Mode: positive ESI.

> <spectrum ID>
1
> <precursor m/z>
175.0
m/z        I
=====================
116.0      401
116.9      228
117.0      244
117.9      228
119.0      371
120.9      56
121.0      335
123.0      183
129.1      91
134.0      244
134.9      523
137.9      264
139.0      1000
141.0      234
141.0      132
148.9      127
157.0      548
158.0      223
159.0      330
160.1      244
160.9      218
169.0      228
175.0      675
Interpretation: Likely inorganic or metal-containing ion. Retention time: 5.7 min.

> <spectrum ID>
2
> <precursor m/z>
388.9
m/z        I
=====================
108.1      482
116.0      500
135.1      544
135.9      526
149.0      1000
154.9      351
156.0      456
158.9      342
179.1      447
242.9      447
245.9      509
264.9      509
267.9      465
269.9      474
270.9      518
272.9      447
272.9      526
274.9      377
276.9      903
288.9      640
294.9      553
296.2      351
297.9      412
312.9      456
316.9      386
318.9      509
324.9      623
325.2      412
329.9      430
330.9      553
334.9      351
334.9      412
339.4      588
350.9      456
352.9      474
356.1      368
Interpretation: Likely inorganic or metal-containing ion. Retention time: 5.8 min.

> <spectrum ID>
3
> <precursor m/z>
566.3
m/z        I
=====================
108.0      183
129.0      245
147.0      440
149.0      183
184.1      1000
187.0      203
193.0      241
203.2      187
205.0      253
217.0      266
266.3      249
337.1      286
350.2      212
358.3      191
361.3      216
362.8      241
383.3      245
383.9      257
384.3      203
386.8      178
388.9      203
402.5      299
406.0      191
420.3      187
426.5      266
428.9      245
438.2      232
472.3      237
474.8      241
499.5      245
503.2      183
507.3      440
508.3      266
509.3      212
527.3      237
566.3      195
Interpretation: The ion is C28H50NNaO7P+. This scan alone may not settle the call. Retention time: 6.0 min.

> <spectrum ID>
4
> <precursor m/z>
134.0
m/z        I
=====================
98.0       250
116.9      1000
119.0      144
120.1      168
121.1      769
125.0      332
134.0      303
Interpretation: Likely inorganic or metal-containing ion. Retention time: 6.1 min.

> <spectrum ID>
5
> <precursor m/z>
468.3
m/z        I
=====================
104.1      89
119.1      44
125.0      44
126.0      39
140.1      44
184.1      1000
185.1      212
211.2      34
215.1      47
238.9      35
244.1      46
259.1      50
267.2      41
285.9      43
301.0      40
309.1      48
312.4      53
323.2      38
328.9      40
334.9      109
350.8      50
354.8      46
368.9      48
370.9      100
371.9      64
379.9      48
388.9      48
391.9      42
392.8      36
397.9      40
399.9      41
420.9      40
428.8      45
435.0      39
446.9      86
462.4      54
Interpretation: Ion formula probably C22H47NO7P+. This scan alone may not settle the call. Retention time: 5.6 min.

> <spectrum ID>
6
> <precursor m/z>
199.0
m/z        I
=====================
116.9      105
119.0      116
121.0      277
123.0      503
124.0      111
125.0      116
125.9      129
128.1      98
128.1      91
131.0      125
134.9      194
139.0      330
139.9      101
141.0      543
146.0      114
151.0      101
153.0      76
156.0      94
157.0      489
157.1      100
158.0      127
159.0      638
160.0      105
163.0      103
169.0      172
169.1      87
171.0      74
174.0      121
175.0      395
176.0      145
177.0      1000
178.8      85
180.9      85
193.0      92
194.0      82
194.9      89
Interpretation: Likely inorganic or metal-containing ion. Retention time: 5.9 min.

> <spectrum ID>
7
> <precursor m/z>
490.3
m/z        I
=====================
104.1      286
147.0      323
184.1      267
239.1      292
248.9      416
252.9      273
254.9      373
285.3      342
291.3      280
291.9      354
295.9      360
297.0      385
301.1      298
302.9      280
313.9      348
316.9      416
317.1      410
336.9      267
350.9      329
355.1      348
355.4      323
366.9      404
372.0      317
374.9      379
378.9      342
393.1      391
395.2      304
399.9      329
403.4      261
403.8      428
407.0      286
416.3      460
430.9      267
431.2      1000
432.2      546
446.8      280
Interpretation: Ion formula probably C22H46NNaO7P+. Another ion of the same compound would help confirm this. Retention time: 5.7 min.

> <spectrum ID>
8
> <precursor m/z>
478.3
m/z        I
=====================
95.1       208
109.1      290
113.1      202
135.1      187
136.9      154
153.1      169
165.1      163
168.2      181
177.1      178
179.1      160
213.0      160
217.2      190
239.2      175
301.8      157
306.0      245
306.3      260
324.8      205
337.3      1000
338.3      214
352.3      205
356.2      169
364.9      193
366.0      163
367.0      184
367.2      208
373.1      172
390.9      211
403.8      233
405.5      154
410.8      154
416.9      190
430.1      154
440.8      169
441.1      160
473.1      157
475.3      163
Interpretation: Ion formula probably C23H45NO7P+. This scan alone may not settle the call. Retention time: 5.9 min.

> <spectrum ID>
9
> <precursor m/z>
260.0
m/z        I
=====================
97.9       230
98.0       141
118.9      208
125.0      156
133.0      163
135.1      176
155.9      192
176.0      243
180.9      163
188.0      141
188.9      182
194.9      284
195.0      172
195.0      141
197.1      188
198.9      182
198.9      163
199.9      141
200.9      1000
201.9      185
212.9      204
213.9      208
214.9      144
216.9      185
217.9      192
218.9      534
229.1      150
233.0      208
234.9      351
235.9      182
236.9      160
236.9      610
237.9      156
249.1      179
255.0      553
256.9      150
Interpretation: Likely inorganic or metal-containing ion. Retention time: 5.7 min.

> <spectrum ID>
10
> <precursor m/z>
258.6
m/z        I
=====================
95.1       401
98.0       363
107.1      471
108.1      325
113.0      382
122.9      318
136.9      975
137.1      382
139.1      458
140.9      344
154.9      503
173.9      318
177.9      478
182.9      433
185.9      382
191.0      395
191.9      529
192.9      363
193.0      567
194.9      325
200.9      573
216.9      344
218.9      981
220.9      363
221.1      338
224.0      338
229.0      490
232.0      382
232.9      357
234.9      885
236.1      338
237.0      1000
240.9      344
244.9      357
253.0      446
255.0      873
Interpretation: Likely inorganic or metal-containing ion. Retention time: 5.9 min.

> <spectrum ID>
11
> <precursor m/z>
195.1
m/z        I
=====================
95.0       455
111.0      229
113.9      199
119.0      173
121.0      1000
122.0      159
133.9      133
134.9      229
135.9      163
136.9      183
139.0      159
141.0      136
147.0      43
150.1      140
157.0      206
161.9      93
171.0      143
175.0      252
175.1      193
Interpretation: Ion formula probably C11H15O3+. This scan alone may not settle the call. Retention time: 5.6 min.

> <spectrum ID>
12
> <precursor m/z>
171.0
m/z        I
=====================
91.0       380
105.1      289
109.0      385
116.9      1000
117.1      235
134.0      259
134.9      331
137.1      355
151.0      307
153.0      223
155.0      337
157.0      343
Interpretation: Likely inorganic or metal-containing ion. Retention time: 6.0 min.

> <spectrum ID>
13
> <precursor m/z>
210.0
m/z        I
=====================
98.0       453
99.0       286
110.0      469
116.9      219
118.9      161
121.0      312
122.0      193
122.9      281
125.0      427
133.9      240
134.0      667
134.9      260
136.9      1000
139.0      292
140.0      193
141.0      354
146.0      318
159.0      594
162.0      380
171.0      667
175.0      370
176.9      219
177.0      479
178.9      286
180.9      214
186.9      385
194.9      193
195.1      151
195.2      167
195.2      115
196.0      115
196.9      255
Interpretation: Likely inorganic or metal-containing ion. Retention time: 5.8 min.

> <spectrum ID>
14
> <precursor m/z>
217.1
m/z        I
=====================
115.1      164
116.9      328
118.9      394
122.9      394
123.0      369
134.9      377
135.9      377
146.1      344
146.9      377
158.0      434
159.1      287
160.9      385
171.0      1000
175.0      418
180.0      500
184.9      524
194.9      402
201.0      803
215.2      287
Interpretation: Ion formula probably C11H14NaO3+. Another ion of the same compound would help confirm this. Retention time: 5.6 min.

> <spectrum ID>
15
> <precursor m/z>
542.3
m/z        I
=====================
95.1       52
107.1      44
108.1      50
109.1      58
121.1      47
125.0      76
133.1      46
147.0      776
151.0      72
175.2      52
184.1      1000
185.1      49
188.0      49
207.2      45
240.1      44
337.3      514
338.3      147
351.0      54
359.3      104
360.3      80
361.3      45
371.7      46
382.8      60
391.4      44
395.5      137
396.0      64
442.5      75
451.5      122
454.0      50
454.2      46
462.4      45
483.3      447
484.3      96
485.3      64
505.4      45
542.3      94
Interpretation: Ion formula probably C28H49NO7P+. This scan alone may not settle the call. Retention time: 6.0 min.

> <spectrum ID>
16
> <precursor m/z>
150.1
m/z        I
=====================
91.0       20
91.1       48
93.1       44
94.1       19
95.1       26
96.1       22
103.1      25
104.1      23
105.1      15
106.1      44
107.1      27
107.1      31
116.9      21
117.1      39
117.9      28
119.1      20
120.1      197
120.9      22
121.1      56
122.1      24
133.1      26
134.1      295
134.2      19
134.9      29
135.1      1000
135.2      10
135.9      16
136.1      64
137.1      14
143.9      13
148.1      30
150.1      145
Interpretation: The ion is C10H16N+. Likely class: Pyridines and derivatives. This scan alone may not settle the call. Retention time: 6.1 min.

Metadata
Organism: Homo sapiens
Instrument: maXis
Study design: Longitudinal sputum samples from cystic fibrosis patients were profiled by untargeted LC-MS/MS to see how the sputum metabolome changes through pulmonary exacerbation, treatment and stable periods. The design also examines patient-to-patient variation, including one patient followed over several exacerbations.
Method: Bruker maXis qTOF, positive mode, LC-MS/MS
Clinical group: cystic fibrosis
Material: sputum
Extract: ethyl acetate then methanol
Project: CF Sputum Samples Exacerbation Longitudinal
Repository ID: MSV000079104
